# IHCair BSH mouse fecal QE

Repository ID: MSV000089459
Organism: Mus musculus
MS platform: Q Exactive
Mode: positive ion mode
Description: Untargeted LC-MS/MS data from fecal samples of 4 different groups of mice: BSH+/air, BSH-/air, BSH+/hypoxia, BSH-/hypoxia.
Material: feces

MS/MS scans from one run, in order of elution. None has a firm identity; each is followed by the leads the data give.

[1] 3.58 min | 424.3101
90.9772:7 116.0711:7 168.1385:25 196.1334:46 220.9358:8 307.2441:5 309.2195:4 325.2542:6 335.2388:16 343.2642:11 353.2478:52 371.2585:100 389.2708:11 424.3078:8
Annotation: Fragments with one fitting formula: 168.1385 C10H18NO+, 116.0711 C5H10NO2+.

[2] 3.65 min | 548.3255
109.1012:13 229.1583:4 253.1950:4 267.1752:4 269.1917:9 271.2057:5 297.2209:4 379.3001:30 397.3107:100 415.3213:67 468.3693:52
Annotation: Best ion formula, uncertain: C27H50NO8S+.

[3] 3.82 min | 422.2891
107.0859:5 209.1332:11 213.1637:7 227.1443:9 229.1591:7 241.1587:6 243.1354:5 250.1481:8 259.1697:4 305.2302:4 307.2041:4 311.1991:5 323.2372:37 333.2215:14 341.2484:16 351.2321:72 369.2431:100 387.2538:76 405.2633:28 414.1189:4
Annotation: [M+NH4]+ of C24H36O5; a weak lead is 3a-7,12-diketo-cholanic-acid, CC(CCC(=O)O)C1CCC2C3C(=O)CC4CC(O)CCC4(C)C3CC(=O)C12C or something close to it. Likely class: Steroids and steroid derivatives.
Fragment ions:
107.0859 C8H11+
209.1332 C16H17+
213.1637 C16H21+
227.1443 C16H19O+ loss of C8H21NO4
229.1591 C16H21O+ loss of C8H19NO4
259.1697 C17H23O2+ loss of C7H17NO3
323.2372 C23H31O+ loss of CH9NO4
333.2215 C24H29O+ loss of H11NO4
341.2484 C23H33O2+ loss of CH7NO3
351.2321 C24H31O2+ loss of H9NO3
369.2431 C24H33O3+ loss of 2 H2O + NH3
387.2538 C24H35O4+ loss of H2O + NH3
405.2633 C24H37O5+ loss of NH3
Possible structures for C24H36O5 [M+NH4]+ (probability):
3a-7,12-diketo-cholanic-acid, CC(CCC(=O)O)C1CCC2C3C(=O)CC4CC(O)CCC4(C)C3CC(=O)C12C (0.45)
none of these (0.55)

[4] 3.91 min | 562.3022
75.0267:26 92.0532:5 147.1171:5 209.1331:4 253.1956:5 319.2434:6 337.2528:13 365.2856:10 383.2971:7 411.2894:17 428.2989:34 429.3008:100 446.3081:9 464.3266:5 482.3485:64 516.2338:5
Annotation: Best ion formula, uncertain: C27H48NO9S+. This spectrum alone may not be enough to confirm it.

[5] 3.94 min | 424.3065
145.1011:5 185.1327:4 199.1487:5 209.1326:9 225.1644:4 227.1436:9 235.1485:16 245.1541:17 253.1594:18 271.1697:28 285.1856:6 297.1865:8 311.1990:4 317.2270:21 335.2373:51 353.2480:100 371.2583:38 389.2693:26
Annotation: Tentatively 7-Ketodeoxycholic acid, CC(CCC(=O)O)C1CCC2C3C(=O)CC4CC(O)CCC4(C)C3CC(O)C12C (C24H38O5, [M+NH4]+).
Fragment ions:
145.1011 C11H13+
185.1327 C14H17+
199.1487 C15H19+
209.1326 C16H17+
225.1644 C17H21+ loss of C7H21NO5
227.1436 C16H19O+ loss of C8H23NO4
335.2373 C24H31O+ loss of H11NO4
353.2480 C24H33O2+ loss of H9NO3
371.2583 C24H35O3+ loss of 2 H2O + NH3
389.2693 C24H37O4+ loss of H2O + NH3
Possible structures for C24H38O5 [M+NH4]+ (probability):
7-Ketodeoxycholic acid, CC(CCC(=O)O)C1CCC2C3C(=O)CC4CC(O)CCC4(C)C3CC(O)C12C (0.66)
none of these (0.34)

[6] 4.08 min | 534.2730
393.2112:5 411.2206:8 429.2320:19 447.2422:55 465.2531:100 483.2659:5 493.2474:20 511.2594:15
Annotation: Formula candidates: C23H47NNaO7P2+ (86% of fragment height).

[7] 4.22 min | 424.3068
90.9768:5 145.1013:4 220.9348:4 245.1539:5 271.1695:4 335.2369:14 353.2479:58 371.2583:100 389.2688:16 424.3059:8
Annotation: Tentatively 3-Dehydrocholic acid, CC(CCC(=O)O)C1CCC2C3C(O)CC4CC(=O)CCC4(C)C3CC(O)C12C (C24H38O5, [M+NH4]+). Likely class: Steroids and steroid derivatives.
Fragment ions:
145.1013 C11H13+
335.2369 C24H31O+ loss of H11NO4
353.2479 C24H33O2+ loss of H9NO3
371.2583 C24H35O3+ loss of 2 H2O + NH3
389.2688 C24H37O4+ loss of H2O + NH3
424.3059 C24H42NO5+ (precursor)
Possible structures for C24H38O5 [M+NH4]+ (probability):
3-Dehydrocholic acid, CC(CCC(=O)O)C1CCC2C3C(O)CC4CC(=O)CCC4(C)C3CC(O)C12C (0.66)
none of these (0.34)

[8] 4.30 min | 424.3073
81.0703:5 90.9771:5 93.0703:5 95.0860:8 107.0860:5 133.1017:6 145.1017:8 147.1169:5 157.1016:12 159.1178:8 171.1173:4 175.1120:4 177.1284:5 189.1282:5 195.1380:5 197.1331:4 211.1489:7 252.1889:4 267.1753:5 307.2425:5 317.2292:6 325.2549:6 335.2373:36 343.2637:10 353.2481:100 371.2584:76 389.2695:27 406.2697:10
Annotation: Likely CC(CCC(=O)O)C1CCC2C3C(=O)C(O)C4CC(O)CCC4(C)C3CCC12C or a close isomer (C24H38O5, [M+NH4]+). Likely class: Steroids and steroid derivatives.
Fragment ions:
81.0703 C6H9+
93.0703 C7H9+
95.0860 C7H11+
107.0860 C8H11+
133.1017 C10H13+
145.1017 C11H13+
147.1169 C11H15+
157.1016 C12H13+
159.1178 C12H15+
171.1173 C13H15+
175.1120 C12H15O+
177.1284 C12H17O+
189.1282 C13H17O+
195.1380 C12H19O2+
197.1331 C15H17+
211.1489 C16H19+
307.2425 C23H31+ loss of CH11NO5
335.2373 C24H31O+ loss of H11NO4
343.2637 C23H35O2+ loss of CH7NO3
353.2481 C24H33O2+ loss of H9NO3
371.2584 C24H35O3+ loss of 2 H2O + NH3
389.2695 C24H37O4+ loss of H2O + NH3
Possible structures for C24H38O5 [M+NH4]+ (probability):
CC(CCC(=O)O)C1CCC2C3C(=O)C(O)C4CC(O)CCC4(C)C3CCC12C (0.14)
none of these (0.86)

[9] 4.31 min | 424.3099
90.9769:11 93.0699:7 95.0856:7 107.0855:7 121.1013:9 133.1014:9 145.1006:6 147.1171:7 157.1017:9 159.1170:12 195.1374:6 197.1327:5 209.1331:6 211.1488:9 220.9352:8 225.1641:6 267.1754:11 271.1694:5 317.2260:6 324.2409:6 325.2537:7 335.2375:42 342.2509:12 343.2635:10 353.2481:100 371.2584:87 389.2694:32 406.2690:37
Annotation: Fragments with one fitting formula: 159.1170 C12H15+, 157.1017 C12H13+, 147.1171 C11H15+, 133.1014 C10H13+, 121.1013 C9H13+, 107.0855 C8H11+, 95.0856 C7H11+, 93.0699 C7H9+.

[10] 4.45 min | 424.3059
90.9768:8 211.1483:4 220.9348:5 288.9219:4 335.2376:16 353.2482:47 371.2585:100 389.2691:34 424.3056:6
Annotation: Tentatively 3-Dehydrocholic acid, CC(CCC(=O)O)C1CCC2C3C(O)CC4CC(=O)CCC4(C)C3CC(O)C12C (C24H38O5, [M+NH4]+).
Fragment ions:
211.1483 C16H19+
335.2376 C24H31O+ loss of H11NO4
353.2482 C24H33O2+ loss of H9NO3
371.2585 C24H35O3+ loss of 2 H2O + NH3
389.2691 C24H37O4+ loss of H2O + NH3
424.3056 C24H42NO5+ (precursor)
Possible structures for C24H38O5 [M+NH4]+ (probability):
3-Dehydrocholic acid, CC(CCC(=O)O)C1CCC2C3C(O)CC4CC(=O)CCC4(C)C3CC(O)C12C (0.66)
none of these (0.34)

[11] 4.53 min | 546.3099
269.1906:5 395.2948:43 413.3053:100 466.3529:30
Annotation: Best ion formula, uncertain: C27H48NO8S+.

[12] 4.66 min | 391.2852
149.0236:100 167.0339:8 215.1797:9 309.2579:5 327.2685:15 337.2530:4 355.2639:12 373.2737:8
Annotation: Likely 12-Ketolithocholic acid, CC(CCC(=O)O)C1CCC2C3CCC4CC(O)CCC4(C)C3CC(=O)C12C or a close isomer (C24H38O4, [M+H]+). Likely class: Steroids and steroid derivatives.
Fragment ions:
149.0236 C8H5O3+
167.0339 C8H7O4+
215.1797 C16H23+ loss of C8H16O4
309.2579 C23H33+ loss of CH6O4
327.2685 C23H35O+ loss of CH2O2 + H2O
337.2530 C24H33O+ loss of 3 H2O
355.2639 C24H35O2+ loss of 2 H2O
373.2737 C24H37O3+ loss of H2O
Possible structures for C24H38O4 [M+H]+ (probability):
12-Ketolithocholic acid, CC(CCC(=O)O)C1CCC2C3CCC4CC(O)CCC4(C)C3CC(=O)C12C (0.38)
7alpha-hydroxy-3-oxo-5beta-cholan-24-oate, CC(CCC(=O)O)C1CCC2C3C(O)CC4CC(=O)CCC4(C)C3CCC12C (0.08)
7beta-Hydroxy-12-oxo-5beta-cholan-24-oic Acid, CC(CCC(=O)O)C1CCC2C3C(O)CC4CCCCC4(C)C3CC(=O)C12C (0.07)
CC(CC(O)C(=O)O)C1CCC2C3CCC4CCCCC4(C)C3CC(=O)C12C (0.07)
CC12CCC3C(CCC4CC(OC=O)CCC43C)C1CCC2CCCC(=O)O (0.06)
none of these (0.34)

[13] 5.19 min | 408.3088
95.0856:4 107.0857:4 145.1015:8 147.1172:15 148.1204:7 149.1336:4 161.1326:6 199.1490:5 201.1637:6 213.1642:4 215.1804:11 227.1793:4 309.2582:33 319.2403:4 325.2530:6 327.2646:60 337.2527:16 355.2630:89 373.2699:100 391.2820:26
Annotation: Composition C24H42NO4+; not identified further.

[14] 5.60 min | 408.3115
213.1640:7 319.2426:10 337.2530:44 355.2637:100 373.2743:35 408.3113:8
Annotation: Likely 7alpha-hydroxy-3-oxo-5beta-cholan-24-oate, CC(CCC(=O)O)C1CCC2C3C(O)CC4CC(=O)CCC4(C)C3CCC12C or a close isomer (C24H38O4, [M+NH4]+).
Fragment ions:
213.1640 C16H21+ loss of C8H21NO4
319.2426 C24H31+ loss of H11NO4
337.2530 C24H33O+ loss of H9NO3
355.2637 C24H35O2+ loss of 2 H2O + NH3
373.2743 C24H37O3+ loss of H2O + NH3
408.3113 C24H42NO4+ (precursor)
Possible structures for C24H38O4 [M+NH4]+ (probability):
12alpha-hydroxy-3-oxo-5beta-cholan-24-oate, CC(CCC(=O)O)C1CCC2C3CCC4CC(=O)CCC4(C)C3CC(O)C12C (0.28)
7alpha-hydroxy-3-oxo-5beta-cholan-24-oate, CC(CCC(=O)O)C1CCC2C3C(O)CC4CC(=O)CCC4(C)C3CCC12C (0.21)
CC(CCC(=O)O)C1CCC2C3CC(=O)C4CC(O)CCC4(C)C3CCC12C (0.03)
none of these (0.48)

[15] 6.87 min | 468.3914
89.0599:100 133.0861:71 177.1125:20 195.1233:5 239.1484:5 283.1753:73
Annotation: Ion C24H54NO7+, likely [M+NH4]+ of C24H50O7; structure open.
Fragment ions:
195.1233 C8H19O5+
239.1484 C10H23O6+
283.1753 C12H27O7+ loss of C12H27N
Possible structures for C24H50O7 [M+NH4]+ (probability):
Hexaethylene glycol monododecyl ether, CCCCCCCCCCCCOCCOCCOCCOCCOCCOCCO (0.38)
CCCCCCCCCCC(C)OCCOCCOCCOCCOCCOCCO (in silico) (0.05)
none of these (0.57)

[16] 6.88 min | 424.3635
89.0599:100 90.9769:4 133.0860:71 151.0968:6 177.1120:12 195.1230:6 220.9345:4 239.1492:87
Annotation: Likely Laureth-5, CCCCCCCCCCCCOCCOCCOCCOCCOCCO or a close isomer (C22H46O6, [M+NH4]+).
Fragment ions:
151.0968 C6H15O4+
195.1230 C8H19O5+
239.1492 C10H23O6+ loss of C12H27N
Possible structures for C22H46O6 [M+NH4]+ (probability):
Laureth-5, CCCCCCCCCCCCOCCOCCOCCOCCOCCO (0.49)
CCCCCCCCCCC(C)OCCOCCOCCOCCOCCO (0.17)
CCCCCCCCCC(CC)OCCOCCOCCOCCOCCO (0.09)
CCCCCCCC(CCCC)OCCOCCOCCOCCOCCO (0.04)
none of these (0.21)

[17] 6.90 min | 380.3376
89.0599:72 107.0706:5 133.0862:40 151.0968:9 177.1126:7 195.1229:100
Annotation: [M+NH4]+ of C20H42O5; a weak lead is 3,6,9,12-Tetraoxatetracosan-1-ol, CCCCCCCCCCCCOCCOCCOCCOCCO or something close to it.
Fragment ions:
107.0706 C4H11O3+
151.0968 C6H15O4+
195.1229 C8H19O5+ loss of C12H27N
Possible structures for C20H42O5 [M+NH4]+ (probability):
3,6,9,12-Tetraoxatetracosan-1-ol, CCCCCCCCCCCCOCCOCCOCCOCCO (0.69)
2-[2-[2-(2-dodecan-2-yloxyethoxy)ethoxy]ethoxy]ethanol, CCCCCCCCCCC(C)OCCOCCOCCOCCO (0.09)
2-[2-[2-(2-dodecan-3-yloxyethoxy)ethoxy]ethoxy]ethanol, CCCCCCCCCC(CC)OCCOCCOCCOCCO (0.06)
none of these (0.16)

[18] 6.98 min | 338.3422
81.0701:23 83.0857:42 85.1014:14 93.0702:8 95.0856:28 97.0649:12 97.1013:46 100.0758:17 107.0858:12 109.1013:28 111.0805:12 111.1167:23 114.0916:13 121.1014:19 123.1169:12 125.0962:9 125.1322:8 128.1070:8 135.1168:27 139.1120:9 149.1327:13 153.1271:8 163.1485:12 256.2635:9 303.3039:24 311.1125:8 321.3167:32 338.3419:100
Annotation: Ion C22H44NO+, likely [M+H]+ of C22H43NO; structure open.
Fragment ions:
81.0701 C6H9+
83.0857 C6H11+
85.1014 C6H13+
93.0702 C7H9+
95.0856 C7H11+
97.0649 C6H9O+
97.1013 C7H13+
100.0758 C5H10NO+
107.0858 C8H11+
109.1013 C8H13+
111.0805 C7H11O+
111.1167 C8H15+
114.0916 C6H12NO+
121.1014 C9H13+
123.1169 C9H15+
125.0962 C8H13O+
125.1322 C9H17+
128.1070 C7H14NO+
135.1168 C10H15+
139.1120 C9H15O+ loss of C13H29N
149.1327 C11H17+ loss of C11H27NO
153.1271 C10H17O+ loss of C12H27N
163.1485 C12H19+ loss of C10H25NO
256.2635 C16H34NO+ loss of C6H10
303.3039 C22H39+ loss of H2O + NH3
321.3167 C22H41O+ loss of NH3
338.3419 C22H44NO+ (precursor)

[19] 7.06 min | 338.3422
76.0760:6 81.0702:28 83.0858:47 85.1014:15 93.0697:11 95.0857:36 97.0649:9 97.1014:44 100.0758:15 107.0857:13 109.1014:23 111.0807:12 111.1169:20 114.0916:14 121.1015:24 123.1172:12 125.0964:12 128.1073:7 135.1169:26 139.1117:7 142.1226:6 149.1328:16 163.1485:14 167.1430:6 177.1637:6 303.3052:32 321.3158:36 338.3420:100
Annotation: Ion C22H44NO+, likely [M+H]+ of C22H43NO; structure open.
Fragment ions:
76.0760 C3H10NO+
81.0702 C6H9+
83.0858 C6H11+
85.1014 C6H13+
93.0697 C7H9+
95.0857 C7H11+
97.0649 C6H9O+
97.1014 C7H13+
100.0758 C5H10NO+
107.0857 C8H11+
109.1014 C8H13+
111.0807 C7H11O+
111.1169 C8H15+
114.0916 C6H12NO+
121.1015 C9H13+
123.1172 C9H15+
125.0964 C8H13O+
128.1073 C7H14NO+
135.1169 C10H15+
139.1117 C9H15O+ loss of C13H29N
142.1226 C8H16NO+ loss of C14H28
149.1328 C11H17+ loss of C11H27NO
163.1485 C12H19+ loss of C10H25NO
167.1430 C11H19O+ loss of C11H25N
177.1637 C13H21+ loss of C9H23NO
303.3052 C22H39+ loss of H2O + NH3
321.3158 C22H41O+ loss of NH3
338.3420 C22H44NO+ (precursor)
